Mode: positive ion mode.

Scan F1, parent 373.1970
strong (>30%): 355.1881 [C20H28NaO4+ (loss of H2O)] 373.1983 [C20H30NaO5+ precursor]
medium (5-30%): 355.2593
weak (<5%): 81.0700 [C6H9+] 93.0696 [C7H9+] 95.0855 [C7H11+] 107.0855 [C8H11+] 119.0854 [C9H11+] 121.1014 [C9H13+] 161.1325 [C12H17+]
What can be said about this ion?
Ion C20H30NaO5+, likely [M+Na]+ of C20H30O5; structure open. Confidence 0.81. Retention time: 299 s.

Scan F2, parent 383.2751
strong (>30%): 383.2763 [C20H40NaO5+ precursor]
medium (5-30%): 365.2655 [C20H38NaO4+ (loss of H2O)]
weak (<5%): 88.0757 107.0854 [C8H11+] 107.9660 109.1012 [C8H13+] 133.1006 [C10H13+] 135.1169 [C10H15+] 159.1174 [C12H15+] 273.1826
Best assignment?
Tentative composition C20H40NaO5+. Confidence 0.55. Retention time: 304 s.

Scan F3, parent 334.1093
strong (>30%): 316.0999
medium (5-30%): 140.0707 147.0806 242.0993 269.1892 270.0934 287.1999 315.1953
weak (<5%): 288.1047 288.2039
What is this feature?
Mass differences fit H2O to 316.0999, CH2O2 + H2O to 270.0934. Tentative formulas, best first: C11H21NNaO9+ 0.70; C17H20NO4S+ 0.30. The first would be C11H21NO9 as [M+Na]+. If C11H21NNaO9+: peaks explained: 316.0999 C11H19NNaO8+, 288.1047 C10H19NNaO7+, 242.0993 C9H17NNaO5+, 147.0806 C10H11O+, 140.0707 C7H10NO2+. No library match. Retention time: 306 s.

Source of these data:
Organism: Mandrillus sphinx
Acquired on: Q Exactive
Sample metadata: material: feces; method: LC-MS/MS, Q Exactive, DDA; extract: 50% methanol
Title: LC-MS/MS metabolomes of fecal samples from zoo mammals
Tags: Feces
